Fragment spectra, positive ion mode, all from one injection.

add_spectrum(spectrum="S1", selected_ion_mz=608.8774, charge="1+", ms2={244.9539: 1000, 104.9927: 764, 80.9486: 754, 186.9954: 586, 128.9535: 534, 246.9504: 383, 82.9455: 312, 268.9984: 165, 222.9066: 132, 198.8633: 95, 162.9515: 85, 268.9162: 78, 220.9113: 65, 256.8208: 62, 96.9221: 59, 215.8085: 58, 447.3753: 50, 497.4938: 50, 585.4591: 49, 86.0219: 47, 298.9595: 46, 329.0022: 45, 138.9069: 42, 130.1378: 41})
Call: Reads as inorganic or metal-containing ion. (p = 0.80). Observed at 19 s.

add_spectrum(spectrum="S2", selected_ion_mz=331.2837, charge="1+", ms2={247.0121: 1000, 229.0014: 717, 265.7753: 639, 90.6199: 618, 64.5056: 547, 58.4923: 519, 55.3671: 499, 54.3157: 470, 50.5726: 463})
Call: Composition C19H39O4+; not identified further. This scan alone may not settle the call. Some main peaks are unassigned, so the spectrum may be mixed. Observed at 131 s.

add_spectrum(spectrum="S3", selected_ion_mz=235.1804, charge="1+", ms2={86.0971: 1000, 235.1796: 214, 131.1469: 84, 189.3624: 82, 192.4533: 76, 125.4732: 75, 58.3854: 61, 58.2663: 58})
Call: C14H23N2O+; most likely C14H22N2O as [M+H]+. No structure assigned. This scan alone may not settle the call. (p = 0.86). Observed at 58 s.
Fragment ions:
- 86.0971: C5H12N+ (C9H11NO lost)
- 235.1796: C14H23N2O+ precursor

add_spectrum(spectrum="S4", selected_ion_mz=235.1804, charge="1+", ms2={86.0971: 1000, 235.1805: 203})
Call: C14H23N2O+; most likely C14H22N2O as [M+H]+. No structure assigned. (p = 0.89). Observed at 23 s.
Fragment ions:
- 86.0971: C5H12N+ (C9H11NO lost)
- 235.1805: C14H23N2O+ precursor

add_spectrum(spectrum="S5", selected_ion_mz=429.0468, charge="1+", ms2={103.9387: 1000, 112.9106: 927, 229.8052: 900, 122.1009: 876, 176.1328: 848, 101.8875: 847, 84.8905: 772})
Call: Reads as inorganic or metal-containing ion. (p = 0.65). Observed at 38 s.

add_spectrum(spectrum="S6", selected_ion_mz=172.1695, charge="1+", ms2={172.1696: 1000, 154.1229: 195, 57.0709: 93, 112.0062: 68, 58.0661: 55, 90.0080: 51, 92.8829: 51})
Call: C10H22NO+; most likely C10H21NO as [M+H]+. No structure assigned. Observed at 41 s.

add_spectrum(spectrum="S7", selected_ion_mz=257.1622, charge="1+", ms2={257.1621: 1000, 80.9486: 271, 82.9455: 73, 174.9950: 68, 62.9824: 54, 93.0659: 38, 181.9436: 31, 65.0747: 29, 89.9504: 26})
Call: Best ion formula, uncertain: C14H22N2NaO+. Another ion of the same compound would help confirm this. Observed at 24 s.

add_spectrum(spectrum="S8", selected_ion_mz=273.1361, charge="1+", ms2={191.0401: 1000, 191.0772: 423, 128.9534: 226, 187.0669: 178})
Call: Best ion formula, uncertain: C14H22KN2O+. Another ion of the same compound would help confirm this. Some main peaks are unassigned, so the spectrum may be mixed. Observed at 25 s.

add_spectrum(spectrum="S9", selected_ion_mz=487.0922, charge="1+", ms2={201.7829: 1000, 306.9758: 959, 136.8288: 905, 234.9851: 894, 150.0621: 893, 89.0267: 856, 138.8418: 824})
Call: Reads as inorganic or metal-containing ion. (p = 0.65). Observed at 86 s.

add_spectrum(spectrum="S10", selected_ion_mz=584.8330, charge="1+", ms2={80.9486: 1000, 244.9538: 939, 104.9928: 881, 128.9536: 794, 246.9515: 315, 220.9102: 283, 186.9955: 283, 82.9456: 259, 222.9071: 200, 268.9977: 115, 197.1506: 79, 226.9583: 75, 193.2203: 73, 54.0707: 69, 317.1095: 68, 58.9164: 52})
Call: Reads as inorganic or metal-containing ion. (p = 0.80). Observed at 19 s.

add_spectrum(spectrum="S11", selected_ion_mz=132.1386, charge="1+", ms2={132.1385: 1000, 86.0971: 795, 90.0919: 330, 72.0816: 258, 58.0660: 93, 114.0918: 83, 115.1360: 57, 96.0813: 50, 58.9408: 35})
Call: C7H18NO+; most likely C7H17NO as [M+H]+. No structure assigned. Class: Organonitrogen compounds. (p = 0.78). Observed at 6 s.
Fragment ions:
- 58.0660: C3H8N+ (C4H10O lost)
- 72.0816: C4H10N+ (C3H8O lost)
- 86.0971: C5H12N+ (C2H6O lost)
- 90.0919: C4H12NO+ (C3H6 lost)
- 132.1385: C7H18NO+ precursor
Ranked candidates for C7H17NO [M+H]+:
- 0.13 N-methyl-N-propylpropan-1-amine oxide, CCC[N+](C)([O-])CCC (in silico)
- 0.87 none of these

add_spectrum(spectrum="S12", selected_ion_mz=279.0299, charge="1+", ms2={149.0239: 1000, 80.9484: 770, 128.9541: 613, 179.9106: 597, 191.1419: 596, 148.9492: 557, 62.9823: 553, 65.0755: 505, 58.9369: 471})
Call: Reads as inorganic or metal-containing ion. (p = 0.65) The spectrum may be mixed. Observed at 26 s.

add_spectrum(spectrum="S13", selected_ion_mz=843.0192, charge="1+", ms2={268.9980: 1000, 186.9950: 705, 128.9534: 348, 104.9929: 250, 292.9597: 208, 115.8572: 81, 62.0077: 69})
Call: Probably not a sample metabolite as such: salt cluster ion, C20H30O20Na11+. (p = 0.66). Observed at 24 s.

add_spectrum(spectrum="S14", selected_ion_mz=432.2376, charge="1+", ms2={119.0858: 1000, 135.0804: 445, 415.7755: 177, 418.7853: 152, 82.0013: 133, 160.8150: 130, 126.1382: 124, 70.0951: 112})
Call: Best ion formula, uncertain: C24H34NO6+. (p = 0.68). Observed at 55 s.
Fragment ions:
- 119.0858: C9H11+
- 135.0804: C9H11O+

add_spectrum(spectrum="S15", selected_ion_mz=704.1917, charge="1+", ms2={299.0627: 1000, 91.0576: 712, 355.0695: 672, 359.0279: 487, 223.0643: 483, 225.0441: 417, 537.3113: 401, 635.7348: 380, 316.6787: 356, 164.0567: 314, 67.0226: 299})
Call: Reads as siloxane background ion. (p = 0.95). Observed at 116 s.

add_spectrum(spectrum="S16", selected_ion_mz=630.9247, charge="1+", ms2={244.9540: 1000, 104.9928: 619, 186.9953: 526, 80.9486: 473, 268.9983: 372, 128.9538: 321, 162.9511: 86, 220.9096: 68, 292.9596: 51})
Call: Probably not a sample metabolite as such: salt cluster ion, C12H18O12Cl2Na9+. (p = 0.88). Observed at 19 s.

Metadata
Sample origin: Homo sapiens
MS platform: Thermo Scientific Q Exactive Orbitrap
Sample: method: lipidomics positive mode; clinical group: secondary progressive multiple sclerosis; treatment: intracerebroventricular transplantation of allogeneic neural stem cells; time: 1 month after transplantation; material: cerebrospinal fluid; time group: FU1
Data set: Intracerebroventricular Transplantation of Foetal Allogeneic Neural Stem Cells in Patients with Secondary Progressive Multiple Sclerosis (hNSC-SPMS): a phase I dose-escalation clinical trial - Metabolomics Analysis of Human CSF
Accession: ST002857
